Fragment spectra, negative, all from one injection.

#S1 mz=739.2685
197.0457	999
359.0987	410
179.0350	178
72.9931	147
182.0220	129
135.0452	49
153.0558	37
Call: Small ions: 72.9931 C2HO3-. Candidate ion formulas, none certain: C31H47O20- (score 0.26, explains 100%); C42H44O10P- (score 0.17, explains 100%). Collision energy 27.5.

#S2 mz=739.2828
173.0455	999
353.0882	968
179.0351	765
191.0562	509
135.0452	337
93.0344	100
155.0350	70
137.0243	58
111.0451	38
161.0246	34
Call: Candidate ion formulas, none certain: C35H47O17- (score 0.89, explains 100%). If right, neutral C35H48O17, [M-H]-. If C35H47O17-: fragment formulas: 353.0882 C16H17O9-, 191.0562 C7H11O6-, 179.0351 C9H7O4-, 173.0455 C7H9O5-, 155.0350 C7H7O4-, 137.0243 C7H5O3-, 135.0452 C8H7O2-, 93.0344 C6H5O-. Collision energy 27.5.

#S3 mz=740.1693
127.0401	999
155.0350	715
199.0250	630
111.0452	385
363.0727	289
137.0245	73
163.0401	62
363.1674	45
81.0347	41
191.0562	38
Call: Small ions: 127.0401 C6H7O3-, 111.0452 C6H7O2-. Candidate ion formulas, none certain: C31H34NO20- (score 0.39, explains 100%); C42H31NO10P- (score 0.08, explains 100%). Collision energy 27.5.

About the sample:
Study organism: Coptis chinensis
Acquired on: Q Exactive
Title: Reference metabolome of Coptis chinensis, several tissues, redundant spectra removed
